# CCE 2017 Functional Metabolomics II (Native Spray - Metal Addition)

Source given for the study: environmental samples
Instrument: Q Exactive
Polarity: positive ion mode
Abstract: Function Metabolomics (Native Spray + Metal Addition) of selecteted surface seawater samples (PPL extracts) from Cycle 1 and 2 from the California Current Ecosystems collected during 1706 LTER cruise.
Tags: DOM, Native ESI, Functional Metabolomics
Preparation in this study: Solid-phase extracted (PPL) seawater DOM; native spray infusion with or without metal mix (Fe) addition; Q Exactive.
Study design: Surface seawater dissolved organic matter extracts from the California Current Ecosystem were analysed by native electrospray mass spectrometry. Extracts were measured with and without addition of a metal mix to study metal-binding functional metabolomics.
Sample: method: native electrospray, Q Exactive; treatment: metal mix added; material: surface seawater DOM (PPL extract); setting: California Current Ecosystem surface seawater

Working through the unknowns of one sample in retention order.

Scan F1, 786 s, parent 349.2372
79.0552:0.04
81.0707:0.05 C6H9+
93.0707:0.05 C7H9+
95.0863:0.05 C7H11+
107.0863:0.07 C8H11+
109.0656:0.03
109.1017:0.04
135.1167:0.13 C10H15+
137.0966:0.04
149.0969:0.05 C10H13O+
153.1274:0.09 C10H17O+ (C11H16O3 lost)
163.0754:0.23 C10H11O2+ (C11H22O2 lost)
163.1122:0.03
175.1122:0.05 C12H15O+ (C9H18O3 lost)
191.1080:0.04
231.1591:0.15 C12H23O4+ (C9H10 lost)
261.1848:1.00 C17H25O2+ (C4H8O2 lost)
289.2169:0.04 C19H29O2+ (C2H4O2 lost)
311.7171:0.03
311.7481:0.04
313.2176:0.04
317.2108:0.36
349.2380:0.13 C21H33O4+ precursor
Call: C21H33O4+; most likely C21H32O4 as [M+H]+. No structure assigned.

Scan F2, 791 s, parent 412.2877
77.9300:0.06
79.0547:0.22 C6H7+
81.0706:0.29 C6H9+
87.0269:0.11 C4H7S+
89.0425:1.00 C4H9S+
91.0548:0.21 C7H7+
93.0703:0.23 C7H9+
95.0860:0.21 C7H11+
105.0704:0.21 C8H9+
107.0860:0.12 C8H11+
109.1017:0.09 C8H13+
117.0704:0.18 C9H9+
119.0857:0.19 C9H11+
121.0656:0.10 C8H9O+
121.1015:0.14
129.0373:0.11 C6H9OS+
129.0705:0.10 C10H9+
131.0855:0.24 C10H11+
133.1015:0.11
135.0802:0.06 C9H11O+
143.0857:0.10 C11H11+
145.1012:0.10
149.0964:0.07 C10H13O+
157.1020:0.07 C12H13+
159.1174:0.20 C12H15+
161.0963:0.11 C11H13O+
161.1328:0.07 C12H17+
171.1174:0.07 C13H15+
173.1323:0.06 C13H17+
183.1162:0.10
199.1490:0.06 C15H19+
311.7007:0.08
311.7299:0.09
311.7590:0.08
315.2299:0.07
363.2342:0.35
Call: C23H42NO3S+; most likely C23H38O3S as [M+NH4]+. No structure assigned.

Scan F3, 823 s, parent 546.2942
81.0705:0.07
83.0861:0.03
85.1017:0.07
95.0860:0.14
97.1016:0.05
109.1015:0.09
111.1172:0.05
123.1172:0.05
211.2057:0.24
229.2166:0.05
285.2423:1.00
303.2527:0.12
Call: Ion formula C23H48NO11S+; adduct and structure open.

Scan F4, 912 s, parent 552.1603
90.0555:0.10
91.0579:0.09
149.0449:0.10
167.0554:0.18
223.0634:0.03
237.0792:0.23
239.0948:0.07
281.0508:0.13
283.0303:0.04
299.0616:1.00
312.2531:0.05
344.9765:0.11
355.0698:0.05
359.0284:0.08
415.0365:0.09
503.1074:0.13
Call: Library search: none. No formula scored well. By mass alone: 149.0449 C5H9O5+, 90.0555 C3H8NO2+.

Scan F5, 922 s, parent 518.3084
98.9847:0.05 H4O4P+
117.0550:1.00 C5H9O3+
155.0104:0.10 C3H8O5P+
173.0211:0.04 C3H10O6P+
197.0212:0.04 C5H10O6P+
247.0577:0.04
253.0470:0.14
311.2580:0.07 C19H35O3+
329.2685:0.53 C19H37O4+ (C3H12NO6P lost)
Call: A weak lead: LPG 16:0;O, C22H45O10P, [M+NH4]+.

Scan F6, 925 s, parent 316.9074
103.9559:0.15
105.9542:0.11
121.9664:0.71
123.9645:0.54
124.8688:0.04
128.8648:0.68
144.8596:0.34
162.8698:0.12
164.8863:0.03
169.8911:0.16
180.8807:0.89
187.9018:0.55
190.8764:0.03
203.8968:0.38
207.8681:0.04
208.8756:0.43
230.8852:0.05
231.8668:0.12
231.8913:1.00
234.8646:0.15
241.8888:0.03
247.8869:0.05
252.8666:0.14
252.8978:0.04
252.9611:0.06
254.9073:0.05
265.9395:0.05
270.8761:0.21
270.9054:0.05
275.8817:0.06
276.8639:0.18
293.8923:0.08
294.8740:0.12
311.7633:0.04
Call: Reads as inorganic or metal-containing ion.

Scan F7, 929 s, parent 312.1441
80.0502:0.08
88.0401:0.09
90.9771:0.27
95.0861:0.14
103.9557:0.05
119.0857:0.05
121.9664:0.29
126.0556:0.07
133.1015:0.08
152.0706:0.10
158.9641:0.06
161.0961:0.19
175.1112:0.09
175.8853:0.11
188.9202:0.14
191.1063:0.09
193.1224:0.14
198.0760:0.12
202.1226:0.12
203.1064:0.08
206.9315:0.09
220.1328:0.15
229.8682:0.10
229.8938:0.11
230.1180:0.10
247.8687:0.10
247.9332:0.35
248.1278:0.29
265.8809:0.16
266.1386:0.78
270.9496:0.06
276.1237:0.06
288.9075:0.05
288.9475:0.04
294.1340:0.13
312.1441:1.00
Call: [M+H]+ of C15H21NO6; best candidate, uncertain: Domoic acid, CC(=CC=CC(C)C(=O)O)C1CNC(C(=O)O)C1CC(=O)O.

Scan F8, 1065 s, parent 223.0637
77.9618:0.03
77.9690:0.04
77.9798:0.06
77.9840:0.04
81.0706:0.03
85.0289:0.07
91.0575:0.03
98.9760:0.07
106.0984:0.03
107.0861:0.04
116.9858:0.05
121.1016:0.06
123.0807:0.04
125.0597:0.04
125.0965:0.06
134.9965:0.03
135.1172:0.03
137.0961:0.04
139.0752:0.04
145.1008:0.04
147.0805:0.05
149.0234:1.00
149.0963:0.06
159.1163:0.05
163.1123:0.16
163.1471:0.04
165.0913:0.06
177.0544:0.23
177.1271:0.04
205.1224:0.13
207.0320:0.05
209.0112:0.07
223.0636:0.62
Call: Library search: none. No formula scored well. By mass alone: 125.0965 C8H13O+, 85.0289 C4H5O2+.

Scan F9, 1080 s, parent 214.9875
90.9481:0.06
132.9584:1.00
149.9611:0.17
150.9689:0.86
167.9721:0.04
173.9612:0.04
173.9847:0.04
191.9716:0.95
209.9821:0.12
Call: Reads as inorganic or metal-containing ion.
